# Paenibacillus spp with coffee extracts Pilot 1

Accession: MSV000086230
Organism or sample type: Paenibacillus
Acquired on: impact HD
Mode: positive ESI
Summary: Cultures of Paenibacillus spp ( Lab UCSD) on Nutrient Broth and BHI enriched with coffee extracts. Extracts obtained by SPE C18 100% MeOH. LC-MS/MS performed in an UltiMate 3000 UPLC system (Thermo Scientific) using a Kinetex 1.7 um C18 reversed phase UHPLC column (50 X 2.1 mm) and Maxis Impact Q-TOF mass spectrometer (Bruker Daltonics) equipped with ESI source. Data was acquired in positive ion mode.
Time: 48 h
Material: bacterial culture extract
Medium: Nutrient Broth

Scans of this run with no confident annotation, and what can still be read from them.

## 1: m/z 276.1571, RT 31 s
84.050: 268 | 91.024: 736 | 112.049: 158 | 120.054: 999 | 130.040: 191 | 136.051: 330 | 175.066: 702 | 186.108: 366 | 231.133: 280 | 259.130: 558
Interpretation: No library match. No formula scored well. Losses from the precursor: NH3 to 259.130.

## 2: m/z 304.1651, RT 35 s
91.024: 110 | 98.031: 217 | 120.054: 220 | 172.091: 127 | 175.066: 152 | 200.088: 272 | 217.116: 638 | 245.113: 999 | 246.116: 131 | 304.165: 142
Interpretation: Probably not a sample metabolite as such: magnesium adduct ion, MgC14H29O3Cl+. Estimated probability 0.91.

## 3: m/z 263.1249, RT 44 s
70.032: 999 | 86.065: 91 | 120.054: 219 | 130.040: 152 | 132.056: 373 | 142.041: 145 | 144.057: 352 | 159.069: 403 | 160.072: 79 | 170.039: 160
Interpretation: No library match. No formula scored well. By mass alone: 132.056 C7H6N3+, 130.040 C7H4N3+.

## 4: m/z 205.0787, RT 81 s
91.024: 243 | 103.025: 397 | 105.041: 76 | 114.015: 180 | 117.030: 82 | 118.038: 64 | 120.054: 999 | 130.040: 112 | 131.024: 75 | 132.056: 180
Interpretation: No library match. No formula scored well. Losses from the precursor: C3H9NO2 to 114.015.

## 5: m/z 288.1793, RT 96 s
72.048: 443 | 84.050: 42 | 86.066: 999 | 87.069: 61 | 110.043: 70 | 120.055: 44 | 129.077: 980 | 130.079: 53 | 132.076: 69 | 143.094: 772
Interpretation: Probably not a sample metabolite as such: magnesium adduct ion, MgC13H28O5+. Estimated probability 0.64.

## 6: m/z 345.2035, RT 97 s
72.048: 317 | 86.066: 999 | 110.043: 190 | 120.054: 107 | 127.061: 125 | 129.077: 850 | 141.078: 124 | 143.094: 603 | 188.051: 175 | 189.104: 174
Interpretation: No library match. No formula scored well.

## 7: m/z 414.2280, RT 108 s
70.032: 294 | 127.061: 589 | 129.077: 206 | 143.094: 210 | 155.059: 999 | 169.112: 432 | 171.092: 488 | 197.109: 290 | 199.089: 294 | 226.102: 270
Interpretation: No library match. No formula scored well. By mass alone: 171.092 C11H11N2+.

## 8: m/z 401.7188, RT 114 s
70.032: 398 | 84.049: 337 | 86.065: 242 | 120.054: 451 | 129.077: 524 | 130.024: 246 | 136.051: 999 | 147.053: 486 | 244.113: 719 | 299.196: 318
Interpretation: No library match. No formula scored well.

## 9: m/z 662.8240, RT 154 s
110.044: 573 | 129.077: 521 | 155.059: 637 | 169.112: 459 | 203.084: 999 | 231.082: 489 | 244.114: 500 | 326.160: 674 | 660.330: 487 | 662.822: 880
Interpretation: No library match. No formula scored well.

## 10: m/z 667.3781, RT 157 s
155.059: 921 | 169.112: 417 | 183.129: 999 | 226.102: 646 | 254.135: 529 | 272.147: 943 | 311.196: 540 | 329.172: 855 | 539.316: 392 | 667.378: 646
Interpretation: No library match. No formula scored well.

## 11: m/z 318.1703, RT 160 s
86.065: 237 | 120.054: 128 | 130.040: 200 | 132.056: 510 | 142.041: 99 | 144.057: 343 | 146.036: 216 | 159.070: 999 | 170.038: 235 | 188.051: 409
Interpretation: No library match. No formula scored well. By mass alone: 132.056 C7H6N3+, 130.040 C7H4N3+.

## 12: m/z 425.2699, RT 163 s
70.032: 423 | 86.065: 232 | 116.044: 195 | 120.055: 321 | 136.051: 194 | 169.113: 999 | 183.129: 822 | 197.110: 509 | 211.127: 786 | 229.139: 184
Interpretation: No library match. No formula scored well.

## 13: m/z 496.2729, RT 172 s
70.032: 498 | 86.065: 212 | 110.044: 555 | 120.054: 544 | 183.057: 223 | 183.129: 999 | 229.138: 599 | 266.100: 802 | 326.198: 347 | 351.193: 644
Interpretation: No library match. No formula scored well.

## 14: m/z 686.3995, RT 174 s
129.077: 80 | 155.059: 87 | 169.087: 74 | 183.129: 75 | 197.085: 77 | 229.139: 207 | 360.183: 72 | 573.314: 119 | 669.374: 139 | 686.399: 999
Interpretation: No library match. No formula scored well. By mass alone: 169.087 C9H13O3+.

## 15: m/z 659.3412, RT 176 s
120.054: 144 | 141.078: 235 | 169.076: 391 C11H9N2+ | 199.089: 235 | 227.086: 471 | 229.102: 166 | 344.173: 999 C17H22N5O3+ | 345.176: 190 | 491.247: 136 C19H35N6O9+ | 659.341: 259 C32H47N6O9+ (precursor)
Interpretation: Tentative composition C32H47N6O9+. This spectrum alone may not be enough to confirm it. Estimated probability 0.67.
Chance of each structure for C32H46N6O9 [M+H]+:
0.15 CC(N)C(=O)N1CCCC1C(=O)NC(Cc1ccccc1)C(=O)N1CCCC1C(=O)NC(CCC(=O)O)C(=O)NC(C(=O)O)C(C)C (in silico)
0.85 other

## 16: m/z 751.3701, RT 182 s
166.065: 313 C12H8N+ | 169.113: 315 | 197.110: 344 | 233.113: 391 C9H17N2O5+ | 261.110: 608 C11H13N6O2+ | 263.125: 897 C11H15N6O2+ | 326.161: 643 | 360.184: 323 | 489.231: 999 C19H33N6O9+ | 751.369: 691 C38H51N6O10+ (precursor)
Interpretation: Tentative composition C38H51N6O10+. This spectrum alone may not be enough to confirm it. Estimated probability 0.63.
Chance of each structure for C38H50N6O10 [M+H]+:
0.42 CC(C)C(NC(=O)C1CCCN1C(=O)C(N)Cc1ccc(O)cc1)C(=O)NC(CCC(=O)O)C(=O)N1CCCC1C(=O)NC(Cc1ccccc1)C(=O)O
0.58 other

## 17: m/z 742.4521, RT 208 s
155.059: 501 | 183.129: 815 | 211.127: 999 | 231.154: 329 | 324.218: 448 | 399.196: 285 C27H27O3+ | 441.302: 910 | 512.284: 314 C22H38N7O7+ | 625.370: 341 | 742.451: 386 C38H60N7O8+ (precursor)
Interpretation: Tentative composition C38H60N7O8+. This spectrum alone may not be enough to confirm it. Estimated probability 0.55.
Chance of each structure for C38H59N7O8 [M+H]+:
0.11 CCC(C)C(NC(=O)C(NC(=O)C1CCCN1C(=O)C(Cc1ccccc1)NC(=O)C1CCCN1C(=O)CN)C(C)CC)C(=O)NC(C(=O)O)C(C)C
0.06 CCC(C)C(NC(=O)C1CCCN1C(=O)C(Cc1ccccc1)NC(=O)C1CCCN1C(=O)CN)C(=O)NC(CC(C)C)C(=O)NC(C(=O)O)C(C)C
0.83 other

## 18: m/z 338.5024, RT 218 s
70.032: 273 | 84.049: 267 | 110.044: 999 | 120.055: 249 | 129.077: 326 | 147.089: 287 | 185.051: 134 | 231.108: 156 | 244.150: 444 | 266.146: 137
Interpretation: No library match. No formula scored well.

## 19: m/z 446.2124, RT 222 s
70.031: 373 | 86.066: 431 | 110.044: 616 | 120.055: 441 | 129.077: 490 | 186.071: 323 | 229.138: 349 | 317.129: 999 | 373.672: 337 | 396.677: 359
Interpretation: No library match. No formula scored well.

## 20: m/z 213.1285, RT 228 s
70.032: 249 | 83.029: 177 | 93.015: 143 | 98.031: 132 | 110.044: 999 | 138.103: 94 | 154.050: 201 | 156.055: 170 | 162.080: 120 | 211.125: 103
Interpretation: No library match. No formula scored well. By mass alone: 138.103 C7H12N3+.

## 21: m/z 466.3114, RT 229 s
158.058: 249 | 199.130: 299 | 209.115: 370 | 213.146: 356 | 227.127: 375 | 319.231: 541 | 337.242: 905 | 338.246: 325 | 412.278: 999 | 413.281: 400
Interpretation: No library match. No formula scored well. Losses from the precursor: 3 H2O to 412.278.

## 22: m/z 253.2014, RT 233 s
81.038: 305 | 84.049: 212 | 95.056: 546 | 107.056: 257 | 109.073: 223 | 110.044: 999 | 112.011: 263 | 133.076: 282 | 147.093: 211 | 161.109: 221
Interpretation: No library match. No formula scored well.

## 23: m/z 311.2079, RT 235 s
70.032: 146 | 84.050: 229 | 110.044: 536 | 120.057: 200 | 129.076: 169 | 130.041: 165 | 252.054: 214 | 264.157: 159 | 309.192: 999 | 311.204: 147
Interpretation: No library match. No formula scored well.

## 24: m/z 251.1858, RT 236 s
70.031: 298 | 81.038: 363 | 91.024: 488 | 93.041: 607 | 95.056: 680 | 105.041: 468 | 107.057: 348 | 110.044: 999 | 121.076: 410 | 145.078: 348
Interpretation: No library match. No formula scored well. By mass alone: 121.076 C7H9N2+.

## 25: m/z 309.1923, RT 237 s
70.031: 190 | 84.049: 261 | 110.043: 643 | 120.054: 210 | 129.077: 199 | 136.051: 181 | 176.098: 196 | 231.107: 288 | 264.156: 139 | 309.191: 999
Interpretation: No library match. No formula scored well.

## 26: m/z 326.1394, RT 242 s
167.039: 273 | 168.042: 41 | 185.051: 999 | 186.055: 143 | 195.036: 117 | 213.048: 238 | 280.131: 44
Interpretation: Tentative composition C19H20NO4+. Some main peaks are unassigned, so the spectrum may be mixed.

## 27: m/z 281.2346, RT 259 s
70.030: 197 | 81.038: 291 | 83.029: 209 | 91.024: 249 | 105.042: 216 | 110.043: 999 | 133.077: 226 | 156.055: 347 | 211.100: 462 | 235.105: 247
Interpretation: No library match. No formula scored well.

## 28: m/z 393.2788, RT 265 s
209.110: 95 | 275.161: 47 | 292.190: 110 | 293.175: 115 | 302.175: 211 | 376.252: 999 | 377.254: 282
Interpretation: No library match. Ranked ion formulas (unconfirmed): C19H41N2O4S+, score 0.55. The first would be C19H40N2O4S as [M+H]+. Under C19H41N2O4S+: fragment formulas: 376.252 C19H38NO4S+, 209.110 C11H17N2S+. Losses from the precursor: NH3 to 376.252.

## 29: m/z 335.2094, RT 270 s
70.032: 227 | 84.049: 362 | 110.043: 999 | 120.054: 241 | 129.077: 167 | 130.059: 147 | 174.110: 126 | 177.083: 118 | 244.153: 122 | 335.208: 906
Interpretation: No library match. No formula scored well.

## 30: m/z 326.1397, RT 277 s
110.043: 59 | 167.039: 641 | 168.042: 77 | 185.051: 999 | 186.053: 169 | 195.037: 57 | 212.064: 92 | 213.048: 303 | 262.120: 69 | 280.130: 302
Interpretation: Tentative composition C19H20NO4+. Some main peaks are unassigned, so the spectrum may be mixed.

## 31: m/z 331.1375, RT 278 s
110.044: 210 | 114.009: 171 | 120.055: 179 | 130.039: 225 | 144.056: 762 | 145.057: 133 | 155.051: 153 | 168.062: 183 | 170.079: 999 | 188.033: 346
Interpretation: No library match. No formula scored well.

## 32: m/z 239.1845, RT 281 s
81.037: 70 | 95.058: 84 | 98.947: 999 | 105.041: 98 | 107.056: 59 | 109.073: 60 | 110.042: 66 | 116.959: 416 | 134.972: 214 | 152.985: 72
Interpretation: Reads as inorganic or metal-containing ion. Estimated probability 0.80.

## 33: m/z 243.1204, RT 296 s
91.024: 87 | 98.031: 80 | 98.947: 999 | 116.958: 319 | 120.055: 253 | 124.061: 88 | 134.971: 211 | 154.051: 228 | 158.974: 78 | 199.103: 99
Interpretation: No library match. No formula scored well.

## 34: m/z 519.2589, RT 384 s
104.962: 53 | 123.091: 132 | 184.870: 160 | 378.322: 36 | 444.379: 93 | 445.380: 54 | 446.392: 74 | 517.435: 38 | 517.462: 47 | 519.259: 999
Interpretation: Tentative composition C27H34F3N4O3+. This scan alone may not settle the call.
